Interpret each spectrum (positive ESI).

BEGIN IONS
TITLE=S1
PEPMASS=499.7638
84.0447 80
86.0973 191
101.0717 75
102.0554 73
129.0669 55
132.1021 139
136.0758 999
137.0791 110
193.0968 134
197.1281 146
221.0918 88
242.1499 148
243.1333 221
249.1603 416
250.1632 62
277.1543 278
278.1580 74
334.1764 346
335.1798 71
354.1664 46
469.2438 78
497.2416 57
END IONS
Small ions: 132.1021 C6H14NO2+, 102.0554 C4H8NO2+, 84.0447 C4H6NO+. Formula: undetermined. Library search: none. Retention 264 s.

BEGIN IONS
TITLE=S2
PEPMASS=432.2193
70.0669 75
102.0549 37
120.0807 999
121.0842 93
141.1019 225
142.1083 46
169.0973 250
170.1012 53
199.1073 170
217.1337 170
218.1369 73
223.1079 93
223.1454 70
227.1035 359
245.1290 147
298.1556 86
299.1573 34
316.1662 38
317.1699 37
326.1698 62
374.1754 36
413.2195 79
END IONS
Small ions: 169.0973 C8H13N2O2+. Formula: undetermined. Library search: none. Retention 264 s.

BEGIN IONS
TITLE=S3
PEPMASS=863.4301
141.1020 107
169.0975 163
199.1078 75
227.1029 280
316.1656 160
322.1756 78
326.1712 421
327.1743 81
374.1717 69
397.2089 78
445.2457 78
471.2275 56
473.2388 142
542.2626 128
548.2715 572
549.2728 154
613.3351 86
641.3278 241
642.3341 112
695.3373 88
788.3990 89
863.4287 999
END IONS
Neutral losses: C2H5NO2 to 788.3990. Ion C43H59N8O11+, likely [M+H]+ of C43H58N8O11; structure open. A better scan would help confirm this. Confidence 0.72. Retention 265 s.

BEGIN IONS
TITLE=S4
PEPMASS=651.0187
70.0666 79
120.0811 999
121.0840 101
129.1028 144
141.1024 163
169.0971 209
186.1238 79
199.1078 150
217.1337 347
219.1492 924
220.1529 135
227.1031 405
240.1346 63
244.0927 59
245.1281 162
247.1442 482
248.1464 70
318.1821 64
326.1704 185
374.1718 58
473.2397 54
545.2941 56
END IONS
Small ions: 169.0971 C8H13N2O2+, 141.1024 C7H13N2O+. Formula: undetermined. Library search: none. Retention 267 s.

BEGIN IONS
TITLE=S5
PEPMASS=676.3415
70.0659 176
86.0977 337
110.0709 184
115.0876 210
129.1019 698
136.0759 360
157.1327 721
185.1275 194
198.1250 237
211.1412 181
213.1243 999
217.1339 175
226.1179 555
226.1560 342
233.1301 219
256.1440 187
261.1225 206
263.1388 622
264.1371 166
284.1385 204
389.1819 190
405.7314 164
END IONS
Small ions: 110.0709 C5H8N3+. Often a marker: 110.0709 (histidine immonium); isomers are possible. Formula: undetermined. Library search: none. Retention 267 s.

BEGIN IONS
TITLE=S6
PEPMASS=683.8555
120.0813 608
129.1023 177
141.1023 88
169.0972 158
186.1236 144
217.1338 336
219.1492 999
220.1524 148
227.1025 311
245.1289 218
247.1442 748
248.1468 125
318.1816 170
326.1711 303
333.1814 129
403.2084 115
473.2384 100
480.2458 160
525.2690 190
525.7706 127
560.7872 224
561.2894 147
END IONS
Small ions: 169.0972 C8H13N2O2+, 141.1023 C7H13N2O+. Formula: undetermined. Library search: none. Retention 269 s.

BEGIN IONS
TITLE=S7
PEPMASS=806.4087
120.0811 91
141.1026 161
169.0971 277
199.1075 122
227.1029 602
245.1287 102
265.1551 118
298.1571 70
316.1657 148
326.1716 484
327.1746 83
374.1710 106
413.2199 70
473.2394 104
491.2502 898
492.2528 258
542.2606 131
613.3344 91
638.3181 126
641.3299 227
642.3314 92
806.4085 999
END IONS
[M+H]+ of C41H55N7O10; probably CC(N)C(=O)N1CCCC1C(=O)NC(Cc1ccccc1)C(=O)N1CCCC1C(=O)NC(CCC(=O)O)C(=O)NC(C(=O)NC(Cc1ccccc1)C(=O)O)C(C)C or a near isomer. Confidence 0.74. Retention 269 s.
Ranked candidates for C41H55N7O10 [M+H]+: CC(N)C(=O)N1CCCC1C(=O)NC(Cc1ccccc1)C(=O)N1CCCC1C(=O)NC(CCC(=O)O)C(=O)NC(C(=O)NC(Cc1ccccc1)C(=O)O)C(C)C, p=0.74 | not listed, p=0.26

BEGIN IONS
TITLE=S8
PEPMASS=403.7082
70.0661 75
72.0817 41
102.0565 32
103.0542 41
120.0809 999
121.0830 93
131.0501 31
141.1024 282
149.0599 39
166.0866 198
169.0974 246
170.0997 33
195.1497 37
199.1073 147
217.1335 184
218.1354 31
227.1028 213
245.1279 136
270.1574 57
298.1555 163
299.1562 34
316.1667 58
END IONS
Small ions: 169.0974 C8H13N2O2+, 166.0866 C9H12NO2+, 141.1024 C7H13N2O+. Formula: undetermined. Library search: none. Retention 269 s.

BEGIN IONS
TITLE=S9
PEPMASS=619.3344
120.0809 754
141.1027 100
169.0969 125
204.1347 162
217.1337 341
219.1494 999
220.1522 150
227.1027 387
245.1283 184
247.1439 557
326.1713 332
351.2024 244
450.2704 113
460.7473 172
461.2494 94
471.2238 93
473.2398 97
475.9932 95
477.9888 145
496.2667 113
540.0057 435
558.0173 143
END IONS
Small ions: 141.1027 C7H13N2O+. Formula: undetermined. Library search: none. Retention 270 s.

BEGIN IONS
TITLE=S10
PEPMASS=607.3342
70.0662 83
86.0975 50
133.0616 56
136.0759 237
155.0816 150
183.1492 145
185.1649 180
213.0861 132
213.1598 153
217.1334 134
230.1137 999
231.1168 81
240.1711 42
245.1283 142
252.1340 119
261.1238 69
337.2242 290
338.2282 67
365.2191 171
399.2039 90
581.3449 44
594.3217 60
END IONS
Small ions: 155.0816 C7H11N2O2+. Formula: undetermined. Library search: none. Retention 271 s.

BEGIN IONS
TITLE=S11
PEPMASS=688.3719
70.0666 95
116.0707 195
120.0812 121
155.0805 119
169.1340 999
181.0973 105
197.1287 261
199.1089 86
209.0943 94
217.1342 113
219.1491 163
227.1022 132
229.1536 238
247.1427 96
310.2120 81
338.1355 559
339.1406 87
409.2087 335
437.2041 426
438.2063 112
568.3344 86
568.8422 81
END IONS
Small ions: 169.1340 C9H17N2O+, 116.0707 C5H10NO2+. Formula: undetermined. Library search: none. Retention 271 s.

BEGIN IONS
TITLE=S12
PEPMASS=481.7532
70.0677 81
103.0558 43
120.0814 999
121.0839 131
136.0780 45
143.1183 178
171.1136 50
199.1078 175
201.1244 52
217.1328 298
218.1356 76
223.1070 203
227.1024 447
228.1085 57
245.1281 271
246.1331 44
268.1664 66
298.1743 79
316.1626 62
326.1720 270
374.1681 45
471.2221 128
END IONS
Small ions: 143.1183 C7H15N2O+. Formula: undetermined. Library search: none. Retention 273 s.

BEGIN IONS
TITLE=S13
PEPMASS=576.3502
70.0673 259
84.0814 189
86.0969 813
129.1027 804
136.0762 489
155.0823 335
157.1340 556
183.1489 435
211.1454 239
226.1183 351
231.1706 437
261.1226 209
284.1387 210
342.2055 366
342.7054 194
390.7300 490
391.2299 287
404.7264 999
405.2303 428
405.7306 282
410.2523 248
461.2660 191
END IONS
Best ion formula, uncertain: C28H46N7O6+. Confidence 0.69. Retention 274 s.

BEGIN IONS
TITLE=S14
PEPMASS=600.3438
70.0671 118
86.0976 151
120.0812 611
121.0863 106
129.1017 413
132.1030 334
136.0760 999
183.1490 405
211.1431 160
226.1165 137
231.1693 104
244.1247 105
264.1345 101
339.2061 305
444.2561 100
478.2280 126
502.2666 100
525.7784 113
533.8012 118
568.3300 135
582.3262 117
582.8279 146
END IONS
Candidate ion formulas, none certain: C36H46N3O5+ (62% of fragment height). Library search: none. Retention 274 s.

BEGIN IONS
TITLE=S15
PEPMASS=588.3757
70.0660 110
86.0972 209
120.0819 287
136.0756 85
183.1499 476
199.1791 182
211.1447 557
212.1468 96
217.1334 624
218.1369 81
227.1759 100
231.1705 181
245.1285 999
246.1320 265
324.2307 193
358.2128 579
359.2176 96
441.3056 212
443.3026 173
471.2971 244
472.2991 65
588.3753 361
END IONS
[M+H]+ of C31H49N5O6; a weak lead is CCC(C)C(NC(=O)C1CCCN1C(=O)C(N)Cc1ccccc1)C(=O)NC(CC(C)C)C(=O)NC(C(=O)O)C(C)C or something close to it. Confidence 0.52. Retention 274 s.
Ranked candidates for C31H49N5O6 [M+H]+: CCC(C)C(NC(=O)C(NC(=O)C1CCCN1C(=O)C(N)Cc1ccccc1)C(C)CC)C(=O)NC(C(=O)O)C(C)C, p=0.15 | CCC(C)C(NC(=O)C1CCCN1C(=O)C(N)Cc1ccccc1)C(=O)NC(CC(C)C)C(=O)NC(C(=O)O)C(C)C, p=0.04 | not listed, p=0.81

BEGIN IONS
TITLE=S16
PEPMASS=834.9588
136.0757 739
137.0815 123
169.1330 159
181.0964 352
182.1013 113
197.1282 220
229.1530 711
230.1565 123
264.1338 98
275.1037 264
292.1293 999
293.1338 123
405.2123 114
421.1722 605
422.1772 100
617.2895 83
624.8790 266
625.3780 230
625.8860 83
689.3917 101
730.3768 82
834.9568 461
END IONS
Formula: undetermined. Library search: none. Retention 274 s.

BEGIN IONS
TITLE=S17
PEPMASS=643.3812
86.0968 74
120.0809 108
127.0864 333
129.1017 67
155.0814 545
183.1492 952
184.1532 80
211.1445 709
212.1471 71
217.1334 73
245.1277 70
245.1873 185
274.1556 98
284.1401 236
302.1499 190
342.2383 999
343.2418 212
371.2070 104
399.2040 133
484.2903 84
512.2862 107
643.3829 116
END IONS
[M+H]+ of C33H50N6O7; a weak lead is CCC(C)C(NC(=O)C1CCCN1C(=O)C(Cc1ccccc1)NC(=O)C1CCCN1C(=O)CN)C(=O)NC(CC(C)C)C(=O)O or something close to it. Confidence 0.51. Retention 275 s.
Ranked candidates for C33H50N6O7 [M+H]+: CCC(C)C(NC(=O)C(NC(=O)C1CCCN1C(=O)C(Cc1ccccc1)NC(=O)C1CCCN1C(=O)CN)C(C)CC)C(=O)O, p=0.09 | CCC(C)C(NC(=O)C1CCCN1C(=O)C(Cc1ccccc1)NC(=O)C1CCCN1C(=O)CN)C(=O)NC(CC(C)C)C(=O)O, p=0.03 | not listed, p=0.88

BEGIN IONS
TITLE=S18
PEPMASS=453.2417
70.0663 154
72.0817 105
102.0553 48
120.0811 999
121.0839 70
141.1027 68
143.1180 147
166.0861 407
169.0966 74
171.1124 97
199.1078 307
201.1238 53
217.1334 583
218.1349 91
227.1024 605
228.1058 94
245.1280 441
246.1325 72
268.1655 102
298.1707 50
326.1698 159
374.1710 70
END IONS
Small ions: 143.1180 C7H15N2O+, 141.1027 C7H13N2O+. Formula: undetermined. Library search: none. Retention 277 s.

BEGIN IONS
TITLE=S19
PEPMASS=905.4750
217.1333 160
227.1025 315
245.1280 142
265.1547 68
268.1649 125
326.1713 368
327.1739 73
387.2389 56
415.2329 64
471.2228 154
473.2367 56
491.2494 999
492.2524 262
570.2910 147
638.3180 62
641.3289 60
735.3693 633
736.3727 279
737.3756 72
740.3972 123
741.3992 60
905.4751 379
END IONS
[M+H]+ of C46H64N8O11; probably CC(NC(=O)C(N)C(C)C)C(=O)N1CCCC1C(=O)NC(Cc1ccccc1)C(=O)N1CCCC1C(=O)NC(CCC(=O)O)C(=O)NC(C(=O)NC(Cc1ccccc1)C(=O)O)C(C)C or a near isomer. Confidence 0.78. Retention 277 s.
Ranked candidates for C46H64N8O11 [M+H]+: CC(NC(=O)C(N)C(C)C)C(=O)N1CCCC1C(=O)NC(Cc1ccccc1)C(=O)N1CCCC1C(=O)NC(CCC(=O)O)C(=O)NC(C(=O)NC(Cc1ccccc1)C(=O)O)C(C)C, p=0.78 | not listed, p=0.22

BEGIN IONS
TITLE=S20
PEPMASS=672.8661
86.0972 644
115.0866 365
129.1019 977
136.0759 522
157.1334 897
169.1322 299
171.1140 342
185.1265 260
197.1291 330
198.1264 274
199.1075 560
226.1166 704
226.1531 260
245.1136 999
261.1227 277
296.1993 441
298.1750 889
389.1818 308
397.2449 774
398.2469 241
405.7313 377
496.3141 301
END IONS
Small ions: 157.1334 C8H17N2O+, 115.0866 C5H11N2O+. Formula: undetermined. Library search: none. Retention 279 s.

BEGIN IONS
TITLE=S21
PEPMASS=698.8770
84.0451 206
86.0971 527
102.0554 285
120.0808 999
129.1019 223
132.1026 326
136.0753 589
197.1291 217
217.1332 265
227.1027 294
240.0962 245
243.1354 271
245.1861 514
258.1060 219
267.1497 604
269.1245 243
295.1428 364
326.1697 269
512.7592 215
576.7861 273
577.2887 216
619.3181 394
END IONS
Small ions: 102.0554 C4H8NO2+. Formula: undetermined. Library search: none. Retention 280 s.

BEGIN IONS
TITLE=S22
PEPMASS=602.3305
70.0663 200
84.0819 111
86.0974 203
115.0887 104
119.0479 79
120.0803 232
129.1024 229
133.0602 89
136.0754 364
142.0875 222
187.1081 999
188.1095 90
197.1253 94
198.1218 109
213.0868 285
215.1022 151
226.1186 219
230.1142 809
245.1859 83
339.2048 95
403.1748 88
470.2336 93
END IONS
Best ion formula, uncertain: C29H44N7O7+. Confidence 0.55. Retention 282 s.

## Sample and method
Source given for the study: food metagenome
MS platform: maXis
Method: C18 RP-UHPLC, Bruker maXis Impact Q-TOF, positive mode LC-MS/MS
Material: food and beverage
Extract: ethanol
Project: Global Foodomics dataset 3500
Tags: food
